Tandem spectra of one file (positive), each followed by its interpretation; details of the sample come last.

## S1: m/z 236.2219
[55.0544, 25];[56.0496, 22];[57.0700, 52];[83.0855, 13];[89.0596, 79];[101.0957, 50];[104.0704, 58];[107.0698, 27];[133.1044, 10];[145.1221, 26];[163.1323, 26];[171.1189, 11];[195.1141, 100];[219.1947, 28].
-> Composition C12H30NO3+; not identified further. Eluted at 425 s.
Fragment ions: 55.0544 C4H7+ loss of C8H23NO3; 57.0700 C4H9+ loss of C8H21NO3; 83.0855 C6H11+ loss of C6H19NO3; 101.0957 C6H13O+ loss of C6H17NO2; 107.0698 C4H11O3+ loss of C8H19N; 163.1323 C8H19O3+ loss of C4H11N; 219.1947 C12H27O3+ loss of NH3

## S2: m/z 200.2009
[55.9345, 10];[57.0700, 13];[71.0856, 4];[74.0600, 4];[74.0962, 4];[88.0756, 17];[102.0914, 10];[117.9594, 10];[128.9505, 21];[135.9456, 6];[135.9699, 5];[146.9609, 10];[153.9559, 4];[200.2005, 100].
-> Composition C12H26NO+; not identified further. Eluted at 427 s.

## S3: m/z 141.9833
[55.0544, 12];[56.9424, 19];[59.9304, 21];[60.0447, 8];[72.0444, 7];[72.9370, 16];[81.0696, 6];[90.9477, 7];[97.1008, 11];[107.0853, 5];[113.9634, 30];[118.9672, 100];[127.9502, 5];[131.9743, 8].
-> Reads as inorganic or metal-containing ion. Eluted at 428 s.

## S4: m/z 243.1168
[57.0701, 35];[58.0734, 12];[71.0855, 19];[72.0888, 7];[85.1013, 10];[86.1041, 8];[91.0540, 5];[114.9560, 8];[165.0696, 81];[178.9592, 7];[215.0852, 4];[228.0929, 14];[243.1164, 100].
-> [M+H-H2O]+ of C19H16O, probably Triphenylmethanol, OC(c1ccccc1)(c1ccccc1)c1ccccc1. Likely class: Triphenyl compounds. Eluted at 428 s.
Fragment ions: 91.0540 C7H7+ loss of C12H8; 165.0696 C13H9+ loss of C6H6; 215.0852 C17H11+ loss of C2H4; 228.0929 C18H12+•; 243.1164 precursor
Ranked candidates for C19H16O [M+H-H2O]+: Triphenylmethanol, OC(c1ccccc1)(c1ccccc1)c1ccccc1, p=0.79; other, p=0.21

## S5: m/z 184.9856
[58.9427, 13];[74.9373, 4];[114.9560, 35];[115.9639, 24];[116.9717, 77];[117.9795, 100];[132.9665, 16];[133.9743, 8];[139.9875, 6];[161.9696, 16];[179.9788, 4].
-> Reads as inorganic or metal-containing ion. Eluted at 429 s.

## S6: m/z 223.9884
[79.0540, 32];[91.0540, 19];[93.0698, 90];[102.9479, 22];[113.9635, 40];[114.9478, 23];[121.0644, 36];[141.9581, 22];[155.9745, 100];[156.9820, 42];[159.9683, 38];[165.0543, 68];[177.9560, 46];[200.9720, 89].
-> Reads as inorganic or metal-containing ion. Eluted at 429 s.

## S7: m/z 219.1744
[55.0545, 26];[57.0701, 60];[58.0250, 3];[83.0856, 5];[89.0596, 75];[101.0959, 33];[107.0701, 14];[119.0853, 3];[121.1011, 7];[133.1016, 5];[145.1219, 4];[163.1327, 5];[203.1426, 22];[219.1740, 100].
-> Composition C15H23O+; not identified further. Eluted at 430 s.
Fragment ions: 55.0545 C4H7+ loss of C11H16O; 57.0701 C4H9+ loss of C11H14O; 83.0856 C6H11+ loss of C9H12O; 101.0959 C6H13O+ loss of C9H10; 119.0853 C9H11+ loss of C6H12O; 121.1011 C9H13+ loss of C6H10O; 133.1016 C10H13+ loss of C5H10O; 203.1426 C14H19O+ loss of CH4; 219.1740 precursor

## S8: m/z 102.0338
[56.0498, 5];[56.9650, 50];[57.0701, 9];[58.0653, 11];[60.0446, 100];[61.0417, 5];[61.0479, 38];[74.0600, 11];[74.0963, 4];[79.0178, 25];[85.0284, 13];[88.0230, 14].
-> No annotation. Eluted at 431 s.

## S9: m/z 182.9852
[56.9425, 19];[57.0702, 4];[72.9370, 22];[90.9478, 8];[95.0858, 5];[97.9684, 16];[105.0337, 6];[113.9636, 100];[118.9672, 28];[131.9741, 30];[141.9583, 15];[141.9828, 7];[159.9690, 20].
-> Reads as inorganic or metal-containing ion. Eluted at 431 s.

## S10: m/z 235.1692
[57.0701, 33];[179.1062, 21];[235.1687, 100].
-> [M+H]+ of C15H22O2, probably 3,5-Ditert-butyl-4-hydroxybenzaldehyde, CC(C)(C)c1cc(C=O)cc(C(C)(C)C)c1O. Eluted at 437 s.
Fragment ions: 57.0701 C4H9+ (*C(C)(C)C); 179.1062 C11H15O2+ (*c1cc(C=O)cc(C(C)(C)C)c1O); 235.1687 precursor
Ranked candidates for C15H22O2 [M+H]+: 3,5-Ditert-butyl-4-hydroxybenzaldehyde, CC(C)(C)c1cc(C=O)cc(C(C)(C)C)c1O, p=0.88; 3,5-Di-tert-butylsalicylaldehyde, CC(C)(C)c1cc(C=O)c(O)c(C(C)(C)C)c1, p=0.06; other, p=0.06

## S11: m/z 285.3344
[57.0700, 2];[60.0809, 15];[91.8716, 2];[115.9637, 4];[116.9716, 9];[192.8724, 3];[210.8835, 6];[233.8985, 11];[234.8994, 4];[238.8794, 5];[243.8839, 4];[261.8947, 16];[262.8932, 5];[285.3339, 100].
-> Best ion formula, uncertain: C19H42N+. What was isolated is the M+1 isotope of that ion. Eluted at 441 s.

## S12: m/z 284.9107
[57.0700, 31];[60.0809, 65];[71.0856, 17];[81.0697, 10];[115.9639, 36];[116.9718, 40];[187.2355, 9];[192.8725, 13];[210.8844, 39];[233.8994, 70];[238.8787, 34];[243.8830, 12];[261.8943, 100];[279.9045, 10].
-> Reads as inorganic or metal-containing ion. Eluted at 443 s.

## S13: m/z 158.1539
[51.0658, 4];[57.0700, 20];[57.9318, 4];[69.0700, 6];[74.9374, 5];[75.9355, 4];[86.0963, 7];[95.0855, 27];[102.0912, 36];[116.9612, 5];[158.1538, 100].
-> Ion C9H20NO+, likely [M+H]+ of C9H19NO; structure open. Eluted at 445 s.
Fragment ions: 57.0700 C4H9+ loss of C5H11NO; 69.0700 C5H9+ loss of C4H11NO; 86.0963 C5H12N+ loss of C4H8O; 95.0855 C7H11+ loss of C2H9NO; 102.0912 C5H12NO+ loss of C4H8; 158.1538 precursor

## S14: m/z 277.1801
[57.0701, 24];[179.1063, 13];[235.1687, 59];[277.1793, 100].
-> Tentatively (2,6-ditert-butyl-4-formylphenyl) acetate, CC(=O)Oc1c(C(C)(C)C)cc(C=O)cc1C(C)(C)C or a related isomer (C17H24O3, [M+H]+). Eluted at 448 s.
Fragment ions: 57.0701 C4H9+; 179.1063 C11H15O2+ loss of C6H10O; 235.1687 C15H23O2+ loss of C2H2O; 277.1793 precursor
Ranked candidates for C17H24O3 [M+H]+: (2,6-ditert-butyl-4-formylphenyl) acetate, CC(=O)Oc1c(C(C)(C)C)cc(C=O)cc1C(C)(C)C, p=0.36; (2,4-ditert-butyl-6-formylphenyl) acetate, CC(=O)Oc1c(C=O)cc(C(C)(C)C)cc1C(C)(C)C, p=0.05; (3,6-ditert-butyl-2-formylphenyl) acetate, CC(=O)Oc1c(C(C)(C)C)ccc(C(C)(C)C)c1C=O, p=0.03; CC(=O)OC=C1C=C(C(C)(C)C)C(=O)C(C(C)(C)C)=C1, p=0.03; other, p=0.53

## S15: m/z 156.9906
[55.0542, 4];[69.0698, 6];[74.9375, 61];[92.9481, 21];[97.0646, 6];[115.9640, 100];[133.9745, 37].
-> Reads as inorganic or metal-containing ion. Eluted at 456 s.

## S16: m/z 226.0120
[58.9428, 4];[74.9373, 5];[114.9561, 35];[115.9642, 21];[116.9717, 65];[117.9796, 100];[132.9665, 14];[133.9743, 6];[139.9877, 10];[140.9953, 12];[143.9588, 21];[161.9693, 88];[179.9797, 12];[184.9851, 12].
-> Reads as inorganic or metal-containing ion. Eluted at 461 s.

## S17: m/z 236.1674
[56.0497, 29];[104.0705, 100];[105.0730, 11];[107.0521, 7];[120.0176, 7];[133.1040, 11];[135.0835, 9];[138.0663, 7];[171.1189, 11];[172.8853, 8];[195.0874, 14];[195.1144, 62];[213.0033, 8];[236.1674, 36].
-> Fragments with one fitting formula: 104.0705 C4H10NO2+. Eluted at 463 s.

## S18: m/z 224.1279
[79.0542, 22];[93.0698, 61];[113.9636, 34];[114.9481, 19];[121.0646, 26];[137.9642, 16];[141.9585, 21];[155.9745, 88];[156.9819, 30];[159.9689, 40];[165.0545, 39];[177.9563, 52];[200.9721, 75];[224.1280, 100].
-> Composition C12H18NO3+; not identified further. This scan alone may not settle the call. Much of the strong signal is not assigned to this ion. Eluted at 466 s.

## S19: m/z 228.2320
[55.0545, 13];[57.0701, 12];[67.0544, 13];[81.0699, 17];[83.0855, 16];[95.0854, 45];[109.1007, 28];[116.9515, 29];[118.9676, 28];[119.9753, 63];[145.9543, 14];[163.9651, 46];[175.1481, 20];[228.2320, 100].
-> Best ion formula, uncertain: C14H30NO+. This scan alone may not settle the call. Eluted at 466 s.

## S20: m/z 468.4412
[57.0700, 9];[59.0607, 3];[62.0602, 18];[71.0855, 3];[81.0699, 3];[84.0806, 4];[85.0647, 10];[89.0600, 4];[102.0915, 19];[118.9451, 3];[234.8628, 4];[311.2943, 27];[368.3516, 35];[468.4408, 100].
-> [M+H]+ of C29H57NO3; probably CCCCCCCCCCCCCCCCCC(=O)OCCN1C(C)(C)CC(O)CC1(C)C or a near isomer. Likely class: Fatty Acyls. Eluted at 470 s.
Fragment ions: 57.0700 C4H9+; 62.0602 C2H8NO+; 71.0855 C5H11+; 81.0699 C6H9+; 84.0806 C5H10N+; 85.0647 C5H9O+; 102.0915 C5H12NO+; 311.2943 C20H39O2+ loss of C9H19NO; 368.3516 C23H46NO2+ loss of C6H12O; 468.4408 precursor
Ranked candidates for C29H57NO3 [M+H]+: CCCCCCCCCCCCCCCCCC(=O)OCCN1C(C)(C)CC(O)CC1(C)C, p=0.70; other, p=0.30

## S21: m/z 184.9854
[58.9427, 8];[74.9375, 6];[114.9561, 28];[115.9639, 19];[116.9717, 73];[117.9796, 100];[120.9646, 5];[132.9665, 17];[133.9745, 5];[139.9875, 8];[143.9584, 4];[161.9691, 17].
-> Reads as inorganic or metal-containing ion. Eluted at 473 s.

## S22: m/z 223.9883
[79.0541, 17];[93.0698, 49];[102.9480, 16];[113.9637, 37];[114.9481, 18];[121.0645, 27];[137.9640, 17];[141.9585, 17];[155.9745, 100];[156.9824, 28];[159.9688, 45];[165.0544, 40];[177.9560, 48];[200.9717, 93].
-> Reads as inorganic or metal-containing ion. Eluted at 475 s.

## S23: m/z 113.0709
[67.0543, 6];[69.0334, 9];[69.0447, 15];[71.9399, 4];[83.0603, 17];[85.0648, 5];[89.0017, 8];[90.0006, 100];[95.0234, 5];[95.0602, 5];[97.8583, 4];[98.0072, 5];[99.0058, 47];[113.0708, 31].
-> Composition C5H9N2O+; not identified further. This scan alone may not settle the call. Much of the strong signal is not assigned to this ion. Eluted at 477 s.

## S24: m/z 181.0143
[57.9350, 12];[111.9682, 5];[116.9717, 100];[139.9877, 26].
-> Reads as inorganic or metal-containing ion. Eluted at 483 s.

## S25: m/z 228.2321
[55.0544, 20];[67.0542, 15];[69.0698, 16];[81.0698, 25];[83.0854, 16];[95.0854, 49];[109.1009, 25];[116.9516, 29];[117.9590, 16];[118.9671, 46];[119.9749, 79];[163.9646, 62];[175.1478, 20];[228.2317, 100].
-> Best ion formula, uncertain: C14H30NO+. This scan alone may not settle the call. Eluted at 487 s.

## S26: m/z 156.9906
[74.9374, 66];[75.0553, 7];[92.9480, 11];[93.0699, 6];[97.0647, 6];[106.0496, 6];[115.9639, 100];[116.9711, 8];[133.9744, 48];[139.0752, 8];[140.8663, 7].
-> Reads as inorganic or metal-containing ion. Eluted at 489 s.

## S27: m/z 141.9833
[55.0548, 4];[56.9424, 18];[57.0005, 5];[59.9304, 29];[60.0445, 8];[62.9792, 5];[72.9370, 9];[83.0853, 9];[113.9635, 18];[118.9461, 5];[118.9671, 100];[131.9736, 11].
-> Reads as inorganic or metal-containing ion. Eluted at 493 s.

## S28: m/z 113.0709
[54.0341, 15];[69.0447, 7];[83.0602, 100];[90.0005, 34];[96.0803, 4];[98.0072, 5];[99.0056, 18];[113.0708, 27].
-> Ion C5H9N2O+, likely [M+H]+ of C5H8N2O; structure open. This scan alone may not settle the call. Eluted at 497 s.
Fragment ions: 54.0341 C3H4N+ loss of C2H5NO; 69.0447 C3H5N2+ loss of C2H4O; 83.0602 C4H7N2+ loss of CH2O; 113.0708 precursor

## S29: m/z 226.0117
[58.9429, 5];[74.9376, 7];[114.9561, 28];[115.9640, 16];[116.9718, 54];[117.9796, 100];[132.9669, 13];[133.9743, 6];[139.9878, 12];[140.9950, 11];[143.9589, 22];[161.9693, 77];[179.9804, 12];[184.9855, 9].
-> Reads as inorganic or metal-containing ion. Eluted at 500 s.

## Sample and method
Acquired on: Q Exactive
Run type: blank
Project: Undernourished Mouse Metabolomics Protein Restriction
